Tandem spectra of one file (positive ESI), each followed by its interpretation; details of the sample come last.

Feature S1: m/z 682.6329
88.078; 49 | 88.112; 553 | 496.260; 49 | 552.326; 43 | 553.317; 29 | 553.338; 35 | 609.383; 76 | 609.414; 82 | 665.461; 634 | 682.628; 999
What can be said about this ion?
The ion is C42H84NO5+. Retention 482 s.

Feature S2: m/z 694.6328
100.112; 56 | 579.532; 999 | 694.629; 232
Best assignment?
Best ion formula, uncertain: C43H84NO5+. Estimated probability 0.70. Retention 483 s.
Peaks:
100.112 = C6H14N+
579.532 = C37H71O4+
694.629 = C43H84NO5+ (precursor)

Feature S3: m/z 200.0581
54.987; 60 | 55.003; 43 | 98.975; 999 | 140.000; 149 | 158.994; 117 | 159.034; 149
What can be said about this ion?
Reads as calcium adduct ion (CaC7H14NO3+). Estimated probability 0.58. Retention 483 s.

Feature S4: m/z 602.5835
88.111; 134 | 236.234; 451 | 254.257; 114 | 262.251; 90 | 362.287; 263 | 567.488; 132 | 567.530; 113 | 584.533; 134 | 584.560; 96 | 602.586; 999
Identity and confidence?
The ion is C40H76NO2+. A better scan would help confirm this. Retention 484 s.

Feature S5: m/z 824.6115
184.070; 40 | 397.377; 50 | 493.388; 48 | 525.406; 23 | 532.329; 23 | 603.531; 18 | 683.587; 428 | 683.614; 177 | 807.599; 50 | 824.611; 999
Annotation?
Best ion formula, uncertain: C47H87NO8P+. Estimated probability 0.73. Retention 485 s.
Peaks:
493.388 = C30H53O5+
525.406 = C31H58O4P+
603.531 = C39H71O4+
824.611 = C47H87NO8P+ (precursor)

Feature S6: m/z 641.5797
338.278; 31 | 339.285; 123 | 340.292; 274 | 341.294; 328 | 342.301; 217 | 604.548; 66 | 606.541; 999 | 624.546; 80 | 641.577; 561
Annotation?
Best ion formula, uncertain: C41H78NaO3+. Another ion of the same compound would help confirm this. Retention 487 s.

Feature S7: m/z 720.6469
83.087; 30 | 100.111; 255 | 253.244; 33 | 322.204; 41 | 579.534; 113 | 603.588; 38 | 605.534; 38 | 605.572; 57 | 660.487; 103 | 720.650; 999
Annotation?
Tentatively CCCCCCCCC=CCCCCCCCC(=O)OCC(COCCN(CC)CC)OC(=O)CCCCCCCC=CCCCCCCCC or a related isomer (C45H85NO5, [M+H]+). Likely class: Glycerolipids. Estimated probability 0.65. Retention 489 s.
Peaks:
100.111 = C6H14N+
579.534 = C37H71O4+
603.588 = C44H75+
605.534 = C38H71NO4+•
720.650 = C45H86NO5+ (precursor)
Candidates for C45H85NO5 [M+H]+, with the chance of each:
CCCCCCCCC=CCCCCCCCC(=O)OCC(COCCN(CC)CC)OC(=O)CCCCCCCC=CCCCCCCCC 0.65
other 0.35

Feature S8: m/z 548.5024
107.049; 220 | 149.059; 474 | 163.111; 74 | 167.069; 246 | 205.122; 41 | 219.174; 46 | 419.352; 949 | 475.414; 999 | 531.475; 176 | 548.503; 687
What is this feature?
Likely Irganox 1076, CCCCCCCCCCCCCCCCCCOC(=O)CCc1cc(C(C)(C)C)c(O)c(C(C)(C)C)c1 or a close isomer (C35H62O3, [M+NH4]+). Likely class: Fatty Acyls. Estimated probability 0.87. Retention 491 s.
Peaks:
107.049 = C7H7O+
149.059 = C9H9O2+
163.111 = C11H15O+
167.069 = C9H11O3+
205.122 = C13H17O2+
219.174 = C15H23O+
419.352 = C27H47O3+
475.414 = C31H55O3+ (loss of C4H11N)
531.475 = C35H63O3+ (loss of NH3)
548.503 = C35H66NO3+ (precursor)
Candidates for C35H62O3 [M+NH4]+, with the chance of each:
Irganox 1076, CCCCCCCCCCCCCCCCCCOC(=O)CCc1cc(C(C)(C)C)c(O)c(C(C)(C)C)c1 0.39
octadecyl 3-(2,3-ditert-butyl-4-hydroxyphenyl)propanoate, CCCCCCCCCCCCCCCCCCOC(=O)CCc1ccc(O)c(C(C)(C)C)c1C(C)(C)C 0.03
other 0.58

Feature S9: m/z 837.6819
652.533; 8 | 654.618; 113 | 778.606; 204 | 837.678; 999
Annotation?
Likely the lipid SM 42:1;O2 (C47H95N2O6P, [M+Na]+). Estimated probability 0.76. Retention 493 s.
Peaks:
778.606 = C44H86NNaO6P+ (loss of C3H9N)
837.678 = C47H95N2NaO6P+ (precursor)

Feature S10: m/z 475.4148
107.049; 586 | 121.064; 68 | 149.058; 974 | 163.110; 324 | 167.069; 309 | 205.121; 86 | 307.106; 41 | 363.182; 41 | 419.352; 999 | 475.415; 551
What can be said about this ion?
Tentatively octadecyl 3-(3-tert-butyl-4-hydroxyphenyl)propanoate, CCCCCCCCCCCCCCCCCCOC(=O)CCc1ccc(O)c(C(C)(C)C)c1 or a related isomer (C31H54O3, [M+H]+). Likely class: Fatty Acyls. Estimated probability 0.58. Retention 494 s.
Peaks:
107.049 = C7H7O+
121.064 = C8H9O+
167.069 = C9H11O3+
205.121 = C13H17O2+
419.352 = C27H47O3+ (loss of C4H8)
475.415 = C31H55O3+ (precursor)
Candidates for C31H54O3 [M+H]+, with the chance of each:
octadecyl 3-(3-tert-butyl-4-hydroxyphenyl)propanoate, CCCCCCCCCCCCCCCCCCOC(=O)CCc1ccc(O)c(C(C)(C)C)c1 0.58
tetradecyl 3-(3,5-ditert-butyl-4-hydroxyphenyl)propanoate, CCCCCCCCCCCCCCOC(=O)CCc1cc(C(C)(C)C)c(O)c(C(C)(C)C)c1 0.06
octadecan-2-yl 3-(3-tert-butyl-4-hydroxyphenyl)propanoate, CCCCCCCCCCCCCCCCC(C)OC(=O)CCc1ccc(O)c(C(C)(C)C)c1 0.04
octadecyl 3-(2-tert-butyl-4-hydroxyphenyl)propanoate, CCCCCCCCCCCCCCCCCCOC(=O)CCc1ccc(O)cc1C(C)(C)C 0.04
other 0.28

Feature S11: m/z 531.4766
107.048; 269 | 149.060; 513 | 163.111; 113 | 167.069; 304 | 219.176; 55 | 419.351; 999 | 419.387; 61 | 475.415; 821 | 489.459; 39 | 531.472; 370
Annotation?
Likely Irganox 1076, CCCCCCCCCCCCCCCCCCOC(=O)CCc1cc(C(C)(C)C)c(O)c(C(C)(C)C)c1 or a close isomer (C35H62O3, [M+H]+). Likely class: Fatty Acyls. Estimated probability 0.77. Retention 494 s.
Peaks:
107.048 = C7H7O+
149.060 = C9H9O2+
163.111 = C11H15O+
167.069 = C9H11O3+
419.351 = C27H47O3+
419.387 = C28H51O2+
475.415 = C31H55O3+ (loss of C4H8)
531.472 = C35H63O3+ (precursor)
Candidates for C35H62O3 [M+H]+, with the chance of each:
Irganox 1076, CCCCCCCCCCCCCCCCCCOC(=O)CCc1cc(C(C)(C)C)c(O)c(C(C)(C)C)c1 0.77
other 0.23

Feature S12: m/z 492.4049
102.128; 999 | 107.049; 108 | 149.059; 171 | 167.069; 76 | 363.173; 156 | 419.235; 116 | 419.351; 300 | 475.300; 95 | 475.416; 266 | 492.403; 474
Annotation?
Ranked ion formulas (unconfirmed): C30H54NO4+, score 0.48. Low-mass fragments fit 102.128 C6H16N+. Retention 497 s.

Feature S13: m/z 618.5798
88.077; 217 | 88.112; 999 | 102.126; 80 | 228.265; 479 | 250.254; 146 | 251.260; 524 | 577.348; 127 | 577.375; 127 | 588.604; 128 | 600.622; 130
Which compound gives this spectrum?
A weak lead: Cer 38:0;O2, C38H77NO3, [M+Na]+. Another ion of the same compound would help confirm this. Estimated probability 0.54. Retention 498 s.
Peaks:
88.112 = C5H14N+

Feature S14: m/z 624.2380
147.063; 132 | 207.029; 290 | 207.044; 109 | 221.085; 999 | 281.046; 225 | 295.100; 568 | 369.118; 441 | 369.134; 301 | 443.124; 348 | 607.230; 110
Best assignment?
Reads as siloxane background ion. Estimated probability 0.95. Retention 498 s.

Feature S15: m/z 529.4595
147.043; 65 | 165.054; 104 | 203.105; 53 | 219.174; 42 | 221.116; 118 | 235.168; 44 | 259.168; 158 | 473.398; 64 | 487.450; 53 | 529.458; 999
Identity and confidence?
Tentatively CCCCCCCCCCCCCCCCCCOC(=O)C=Cc1cc(C(C)(C)C)c(O)c(C(C)(C)C)c1 or a related isomer (C35H60O3, [M+H]+). A better scan would help confirm this. Estimated probability 0.58. Retention 507 s.
Peaks:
147.043 = C9H7O2+
165.054 = C9H9O3+
203.105 = C13H15O2+
219.174 = C15H23O+
221.116 = C13H17O3+
235.168 = C15H23O2+
259.168 = C17H23O2+
473.398 = C31H53O3+ (loss of C4H8)
487.450 = C33H59O2+ (loss of C2H2O)
529.458 = C35H61O3+ (precursor)
Candidates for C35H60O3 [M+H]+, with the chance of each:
CCCCCCCCCCCCCCCCCCOC(=O)C=Cc1cc(C(C)(C)C)c(O)c(C(C)(C)C)c1 0.58
other 0.42

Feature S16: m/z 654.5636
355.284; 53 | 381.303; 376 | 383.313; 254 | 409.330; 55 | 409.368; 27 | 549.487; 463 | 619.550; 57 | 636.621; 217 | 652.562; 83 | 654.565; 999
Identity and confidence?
Ion C39H76NO6+, likely [M+NH4]+ of C39H72O6; structure open. Likely class: Glycerolipids. Estimated probability 0.88. Retention 510 s.
Peaks:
355.284 = C21H39O4+
383.313 = C23H43O4+
409.330 = C25H45O4+
409.368 = C26H49O3+
549.487 = C35H65O4+
619.550 = C39H73NO4+•

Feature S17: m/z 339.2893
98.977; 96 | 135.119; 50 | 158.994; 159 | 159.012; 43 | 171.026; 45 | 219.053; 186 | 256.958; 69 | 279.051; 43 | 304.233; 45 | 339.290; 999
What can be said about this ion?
Best ion formula, uncertain: C21H39O3+. Possibly formed in the source. Retention 511 s.

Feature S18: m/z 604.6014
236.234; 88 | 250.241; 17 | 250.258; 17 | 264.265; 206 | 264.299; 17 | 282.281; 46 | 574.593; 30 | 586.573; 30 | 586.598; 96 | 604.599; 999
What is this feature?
The ion is C40H78NO2+. A better scan would help confirm this. Retention 512 s.

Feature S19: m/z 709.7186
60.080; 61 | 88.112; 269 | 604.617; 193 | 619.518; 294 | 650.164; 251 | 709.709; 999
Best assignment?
Low-mass fragments fit 88.112 C5H14N+, 60.080 C3H10N+. Retention 513 s.

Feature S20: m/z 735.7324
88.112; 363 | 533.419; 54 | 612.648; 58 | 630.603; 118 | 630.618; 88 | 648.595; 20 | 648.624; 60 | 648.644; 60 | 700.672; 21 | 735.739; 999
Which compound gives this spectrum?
Ranked ion formulas (unconfirmed): C47H95N2O3+, score 0.20. Low-mass fragments fit 88.112 C5H14N+. Retention 513 s.

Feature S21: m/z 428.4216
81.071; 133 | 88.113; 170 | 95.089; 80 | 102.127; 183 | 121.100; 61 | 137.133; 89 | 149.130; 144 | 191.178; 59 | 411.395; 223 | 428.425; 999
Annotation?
Best ion formula, uncertain: C30H54N+. A better scan would help confirm this. Retention 517 s.

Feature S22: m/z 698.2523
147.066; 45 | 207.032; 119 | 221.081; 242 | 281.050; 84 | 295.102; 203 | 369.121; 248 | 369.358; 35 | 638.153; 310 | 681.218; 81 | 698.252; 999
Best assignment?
Reads as siloxane background ion. A better scan would help confirm this. Estimated probability 0.93. Retention 526 s.

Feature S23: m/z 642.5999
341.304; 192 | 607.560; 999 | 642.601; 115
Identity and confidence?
Best ion formula, uncertain: C39H80NO5+. Retention 537 s.
Peaks:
341.304 = C21H41O3+
607.560 = C39H75O4+ (loss of H2O + NH3)
642.601 = C39H80NO5+ (precursor)

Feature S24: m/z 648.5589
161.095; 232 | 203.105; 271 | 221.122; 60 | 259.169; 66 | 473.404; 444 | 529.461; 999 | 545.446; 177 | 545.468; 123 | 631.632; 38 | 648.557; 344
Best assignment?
Best ion formula, uncertain: C40H74NO5+. Estimated probability 0.59. Retention 538 s.
Peaks:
161.095 = C11H13O+
203.105 = C13H15O2+
259.169 = C17H23O2+
529.461 = C35H61O3+
545.446 = C34H59NO4+•
545.468 = C39H61O+
648.557 = C40H74NO5+ (precursor)

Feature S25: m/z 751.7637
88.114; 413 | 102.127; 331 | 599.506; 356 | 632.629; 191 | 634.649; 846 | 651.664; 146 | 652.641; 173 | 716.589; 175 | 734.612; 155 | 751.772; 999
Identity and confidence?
A weak lead: Cer 48:1;O2, C48H95NO3, [M+NH4]+. Retention 539 s.

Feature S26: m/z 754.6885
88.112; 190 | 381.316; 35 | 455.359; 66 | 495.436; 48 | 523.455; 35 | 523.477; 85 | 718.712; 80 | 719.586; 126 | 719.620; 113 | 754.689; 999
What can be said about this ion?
Best ion formula, uncertain: C46H92NO6+. A better scan would help confirm this. Retention 550 s.

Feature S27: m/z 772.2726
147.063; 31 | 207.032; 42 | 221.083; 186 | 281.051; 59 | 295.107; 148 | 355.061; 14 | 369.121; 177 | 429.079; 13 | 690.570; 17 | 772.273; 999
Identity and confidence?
Reads as siloxane background ion. Estimated probability 0.95. Retention 550 s.

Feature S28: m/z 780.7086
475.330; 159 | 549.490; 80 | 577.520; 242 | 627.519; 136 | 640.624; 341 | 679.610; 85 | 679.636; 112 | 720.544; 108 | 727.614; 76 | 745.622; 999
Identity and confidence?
Best ion formula, uncertain: C48H94NO6+. Retention 557 s.

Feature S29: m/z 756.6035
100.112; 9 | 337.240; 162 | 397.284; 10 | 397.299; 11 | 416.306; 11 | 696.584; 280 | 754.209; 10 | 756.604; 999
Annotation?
Ranked ion formulas (unconfirmed): C47H83NO4P+, score 0.11. Precursor loses C2H4O2 to 696.584. Retention 560 s.

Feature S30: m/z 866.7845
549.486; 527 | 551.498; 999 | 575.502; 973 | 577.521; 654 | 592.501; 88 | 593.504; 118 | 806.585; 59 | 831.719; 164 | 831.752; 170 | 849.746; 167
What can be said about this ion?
Ion C53H104NO7+, likely [M+NH4]+ of C53H100O7; structure open. Likely class: Glycerolipids. Estimated probability 0.94. Retention 567 s.
Peaks:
549.486 = C35H65O4+
551.498 = C35H67O4+
577.521 = C37H69O4+
593.504 = C36H67NO5+•
849.746 = C53H101O7+ (loss of NH3)

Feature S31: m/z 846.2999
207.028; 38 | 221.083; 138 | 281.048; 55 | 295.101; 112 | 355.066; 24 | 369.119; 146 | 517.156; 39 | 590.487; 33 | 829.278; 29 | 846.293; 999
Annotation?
Reads as siloxane background ion. Estimated probability 0.95. Retention 570 s.

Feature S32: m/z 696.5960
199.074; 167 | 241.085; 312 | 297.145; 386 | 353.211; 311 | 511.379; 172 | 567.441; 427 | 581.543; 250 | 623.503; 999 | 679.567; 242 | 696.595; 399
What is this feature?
Best ion formula, uncertain: C45H78NO4+. Estimated probability 0.77. Retention 582 s.
Peaks:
199.074 = C13H11O2+
241.085 = C15H13O3+
353.211 = C23H29O3+
511.379 = C33H51O4+
567.441 = C37H59O4+
623.503 = C41H67O4+ (loss of C4H11N)
679.567 = C45H75O4+ (loss of NH3)
696.595 = C45H78NO4+ (precursor)

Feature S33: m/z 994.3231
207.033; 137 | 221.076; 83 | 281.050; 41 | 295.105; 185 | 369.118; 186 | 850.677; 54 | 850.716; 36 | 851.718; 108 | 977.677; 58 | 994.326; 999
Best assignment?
Reads as siloxane background ion. A better scan would help confirm this. Estimated probability 0.93. Retention 601 s.

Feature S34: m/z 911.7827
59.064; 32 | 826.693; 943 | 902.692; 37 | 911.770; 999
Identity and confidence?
Best ion formula, uncertain: C57H103N2O6+. Another ion of the same compound would help confirm this. Estimated probability 0.73. Retention 608 s.
Peaks:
826.693 = C52H92NO6+ (loss of C5H11N)
911.770 = C57H103N2O6+ (precursor)

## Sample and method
Sample origin: Homo sapiens
Material: plasma
Project: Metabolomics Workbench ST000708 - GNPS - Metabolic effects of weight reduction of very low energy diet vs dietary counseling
